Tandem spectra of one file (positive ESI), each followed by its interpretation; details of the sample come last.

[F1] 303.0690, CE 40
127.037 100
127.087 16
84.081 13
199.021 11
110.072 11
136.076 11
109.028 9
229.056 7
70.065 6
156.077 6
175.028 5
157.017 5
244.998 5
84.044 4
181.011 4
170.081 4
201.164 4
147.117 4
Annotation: Precursor loses C6H8O6 to 127.037. Low-mass fragments fit 110.072 C5H8N3+, 109.028 C6H5O2+, 84.081 C5H10N+, 70.065 C4H8N+. Formula: undetermined. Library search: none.

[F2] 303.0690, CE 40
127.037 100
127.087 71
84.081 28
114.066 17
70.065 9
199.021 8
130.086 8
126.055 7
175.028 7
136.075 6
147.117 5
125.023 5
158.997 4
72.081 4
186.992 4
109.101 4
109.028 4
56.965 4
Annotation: Precursor loses C6H8O6 to 127.037. Low-mass fragments fit 126.055 C6H8NO2+, 114.066 C4H8N3O+, 84.081 C5H10N+, 70.065 C4H8N+. Formula: undetermined. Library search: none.

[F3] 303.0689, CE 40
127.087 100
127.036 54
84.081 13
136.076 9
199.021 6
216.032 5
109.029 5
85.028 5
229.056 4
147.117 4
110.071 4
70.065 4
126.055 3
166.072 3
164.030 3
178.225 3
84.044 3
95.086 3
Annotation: Precursor loses C6H8O6 to 127.036. Low-mass fragments fit 84.081 C5H10N+. Formula: undetermined. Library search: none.

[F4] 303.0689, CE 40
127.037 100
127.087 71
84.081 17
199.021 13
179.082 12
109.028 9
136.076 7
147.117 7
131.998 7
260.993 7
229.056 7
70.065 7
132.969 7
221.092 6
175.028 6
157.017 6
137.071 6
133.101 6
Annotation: Precursor loses C6H8O6 to 127.037. Low-mass fragments fit 137.071 C7H9N2O+, 133.101 C10H13+, 109.028 C6H5O2+, 84.081 C5H10N+, 70.065 C4H8N+. Formula: undetermined. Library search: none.

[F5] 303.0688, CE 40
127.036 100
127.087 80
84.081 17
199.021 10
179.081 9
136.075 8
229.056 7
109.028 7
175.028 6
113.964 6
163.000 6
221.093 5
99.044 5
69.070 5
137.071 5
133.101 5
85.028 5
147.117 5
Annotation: Precursor loses C6H8O6 to 127.036. Low-mass fragments fit 109.028 C6H5O2+, 99.044 C5H7O2+, 84.081 C5H10N+. Formula: undetermined. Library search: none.

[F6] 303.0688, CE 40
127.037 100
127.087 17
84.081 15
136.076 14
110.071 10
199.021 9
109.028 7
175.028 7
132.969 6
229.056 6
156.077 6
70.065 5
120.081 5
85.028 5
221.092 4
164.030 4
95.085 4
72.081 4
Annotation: Precursor loses C6H8O6 to 127.037. Low-mass fragments fit 156.077 C6H10N3O2+, 110.071 C5H8N3+, 109.028 C6H5O2+, 84.081 C5H10N+, 70.065 C4H8N+. Candidate ion formulas, none certain: C8H11N6O7+ (score 0.13, explains 80%). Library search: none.

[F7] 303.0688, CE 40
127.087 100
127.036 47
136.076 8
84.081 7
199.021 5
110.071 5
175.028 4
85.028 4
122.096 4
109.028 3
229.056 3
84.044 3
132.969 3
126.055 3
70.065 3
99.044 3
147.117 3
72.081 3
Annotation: Precursor loses C6H8O6 to 127.036. Low-mass fragments fit 110.071 C5H8N3+, 84.081 C5H10N+. Candidate ion formulas, none certain: C8H11N6O7+ (score 0.19, explains 82%). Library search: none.

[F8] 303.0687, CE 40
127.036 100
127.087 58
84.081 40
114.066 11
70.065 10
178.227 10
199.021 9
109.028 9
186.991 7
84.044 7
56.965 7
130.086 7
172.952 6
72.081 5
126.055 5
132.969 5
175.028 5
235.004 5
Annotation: Precursor loses C6H8O6 to 127.036. Low-mass fragments fit 126.055 C6H8NO2+, 114.066 C4H8N3O+, 109.028 C6H5O2+, 84.081 C5H10N+, 84.044 C4H6NO+, 72.081 C4H10N+, 70.065 C4H8N+. Candidate ion formulas, none certain: C8H11N6O7+ (score 0.19, explains 67%). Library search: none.

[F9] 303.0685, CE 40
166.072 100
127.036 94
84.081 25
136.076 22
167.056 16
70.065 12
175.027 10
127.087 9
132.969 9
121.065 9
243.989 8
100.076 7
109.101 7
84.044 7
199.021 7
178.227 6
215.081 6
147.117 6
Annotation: Precursor loses C6H8O6 to 127.036. Low-mass fragments fit 121.065 C8H9O+, 100.076 C5H10NO+, 84.081 C5H10N+, 84.044 C4H6NO+, 70.065 C4H8N+. Formula: undetermined. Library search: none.

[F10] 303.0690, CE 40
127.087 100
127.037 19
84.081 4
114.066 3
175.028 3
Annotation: Precursor loses C6H8O6 to 127.037. Formula: undetermined. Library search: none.

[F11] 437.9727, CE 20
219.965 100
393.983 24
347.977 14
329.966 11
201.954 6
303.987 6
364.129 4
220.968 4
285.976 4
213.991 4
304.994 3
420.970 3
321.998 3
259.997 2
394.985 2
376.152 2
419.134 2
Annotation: Reads as inorganic or metal-containing ion. Estimated probability 0.80.

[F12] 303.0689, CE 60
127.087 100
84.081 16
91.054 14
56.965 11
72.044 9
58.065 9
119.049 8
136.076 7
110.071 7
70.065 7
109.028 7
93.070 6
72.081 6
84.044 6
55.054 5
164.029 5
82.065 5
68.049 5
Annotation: Low-mass fragments fit 110.071 C5H8N3+, 109.028 C6H5O2+, 93.070 C7H9+, 91.054 C7H7+, 84.081 C5H10N+, 84.044 C4H6NO+, 82.065 C5H8N+, 72.081 C4H10N+, 72.044 C3H6NO+, 70.065 C4H8N+, 58.065 C3H8N+, 55.054 C4H7+. Candidate ion formulas, none certain: C8H11N6O7+ (score 0.15, explains 91%). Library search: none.

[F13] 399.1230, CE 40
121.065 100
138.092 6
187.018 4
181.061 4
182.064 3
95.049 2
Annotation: Low-mass fragments fit 138.092 C8H12NO+, 121.065 C8H9O+. Candidate ion formulas, none certain: C17H23N2O7S+ (score 0.09, explains 88%). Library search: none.

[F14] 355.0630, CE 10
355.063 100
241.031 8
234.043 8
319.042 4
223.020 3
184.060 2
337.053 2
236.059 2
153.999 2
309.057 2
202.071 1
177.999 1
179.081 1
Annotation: Precursor loses H2O to 337.053, 2 H2O to 319.042, CH2O2 to 309.057, C5H8O4 to 223.020. Candidate ion formulas, none certain: C11H19N2O7S2+ (score 0.70, explains 100%). The first would be C11H18N2O7S2 as [M+H]+. Under C11H19N2O7S2+: main product ions: 337.053 C11H17N2O6S2+, 319.042 C11H15N2O5S2+, 309.057 C10H17N2O5S2+, 241.031 C6H13N2O4S2+, 236.059 C8H14NO5S+, 234.043 C8H12NO5S+, 223.020 C6H11N2O3S2+, 202.071 C8H12NO5+, 184.060 C8H10NO4+, 179.081 C9H11N2O2+. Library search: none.

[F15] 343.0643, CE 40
167.032 100 C6H8NaO4+ (loss of C6H8O6)
149.116 8
84.081 8
132.012 7
167.056 6
274.971 5
274.024 4
199.022 4 C6H8NaO6+ (loss of C6H8O4)
167.082 4
201.099 4
298.132 4
148.113 4
70.065 4
91.058 4
256.013 4
82.065 4
212.148 4
258.998 4
Annotation: Likely formula C12H16O10 ([M+Na]+, ion C12H16NaO10+). Estimated probability 0.82.

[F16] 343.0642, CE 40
167.032 100 C6H8NaO4+ (loss of C6H8O6)
84.081 6
149.116 5
167.082 4
199.022 4 C6H8NaO6+ (loss of C6H8O4)
136.076 4
298.131 4
167.057 4
274.971 4
148.112 4
132.012 3
82.065 3
178.228 3
212.148 3
211.145 3
258.999 2
167.127 2
169.061 2
Annotation: Likely formula C12H16O10 ([M+Na]+, ion C12H16NaO10+). Estimated probability 0.82.

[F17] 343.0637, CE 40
167.031 100 C6H8NaO4+ (loss of C6H8O6)
167.057 7
84.081 7
199.021 6 C6H8NaO6+ (loss of C6H8O4)
149.115 6
132.011 6
167.081 6
217.015 6
136.076 5
70.065 5
148.112 5
274.970 5
212.148 4
298.130 3
314.983 3
172.952 3
82.065 3
85.084 3
Annotation: Likely formula C12H16O10 ([M+Na]+, ion C12H16NaO10+). Estimated probability 0.83.

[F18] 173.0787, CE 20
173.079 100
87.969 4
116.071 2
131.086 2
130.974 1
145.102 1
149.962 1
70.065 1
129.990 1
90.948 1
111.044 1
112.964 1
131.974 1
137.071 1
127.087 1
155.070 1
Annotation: Low-mass fragments fit 127.087 C6H11N2O+, 116.071 C5H10NO2+, 70.065 C4H8N+. Formula: undetermined. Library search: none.

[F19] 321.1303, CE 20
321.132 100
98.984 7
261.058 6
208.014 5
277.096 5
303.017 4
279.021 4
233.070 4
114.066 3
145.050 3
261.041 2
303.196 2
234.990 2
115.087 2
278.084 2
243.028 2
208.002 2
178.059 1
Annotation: Low-mass fragments fit 145.050 C6H9O4+, 115.087 C5H11N2O+, 114.066 C4H8N3O+. Formula: undetermined. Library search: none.

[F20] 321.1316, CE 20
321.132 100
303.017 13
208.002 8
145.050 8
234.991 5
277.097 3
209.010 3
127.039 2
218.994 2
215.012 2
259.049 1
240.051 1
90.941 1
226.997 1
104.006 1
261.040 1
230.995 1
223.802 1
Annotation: Low-mass fragments fit 145.050 C6H9O4+, 127.039 C6H7O3+. Formula: undetermined. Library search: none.

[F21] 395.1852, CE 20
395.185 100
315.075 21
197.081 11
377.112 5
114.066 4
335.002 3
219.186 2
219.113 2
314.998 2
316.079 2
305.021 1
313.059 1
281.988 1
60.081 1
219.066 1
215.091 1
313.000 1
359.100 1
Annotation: Low-mass fragments fit 114.066 C4H8N3O+, 60.081 C3H10N+. Formula: undetermined. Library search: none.

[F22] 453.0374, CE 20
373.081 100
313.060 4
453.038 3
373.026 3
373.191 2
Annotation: Precursor loses SO3 to 373.081. Candidate ion formulas, none certain: C16H18KN2O9S+ (score 0.21, explains 81%). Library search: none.

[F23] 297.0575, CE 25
134.027 100 C4H8NO2S+ (loss of C5H9NO3S)
88.022 29 C3H6NS+
241.022 14
122.027 8 C3H8NO2S+ (loss of C6H9NO3S)
61.040 8
181.072 6 C7H17OS2+ (loss of C2N2O4)
291.980 5
164.038 5 C5H10NO3S+ (loss of C4H7NO2S)
114.066 4
273.969 4
251.179 4
236.987 3
212.035 3
274.007 3
254.044 3
158.988 3
139.050 2
297.057 2 C9H17N2O5S2+ precursor
Annotation: Ion formula probably C9H17N2O5S2+. Likely class: Carboxylic acids and derivatives. Estimated probability 0.59.

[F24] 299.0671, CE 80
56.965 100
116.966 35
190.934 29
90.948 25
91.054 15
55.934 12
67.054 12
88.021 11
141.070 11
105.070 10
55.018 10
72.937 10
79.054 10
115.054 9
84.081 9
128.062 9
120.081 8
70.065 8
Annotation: Ion formula probably C10H16N2NaO5S+. Another ion of the same compound would help confirm this. Some main peaks are unassigned, so the spectrum may be mixed.

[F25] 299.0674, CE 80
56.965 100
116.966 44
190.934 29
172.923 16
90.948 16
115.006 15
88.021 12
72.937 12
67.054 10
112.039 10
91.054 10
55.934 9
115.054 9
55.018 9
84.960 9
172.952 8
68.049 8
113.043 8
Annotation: Ion formula probably C10H16N2NaO5S+. Another ion of the same compound would help confirm this. Some main peaks are unassigned, so the spectrum may be mixed.

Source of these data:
Organism listed for the study: Homo sapiens
Data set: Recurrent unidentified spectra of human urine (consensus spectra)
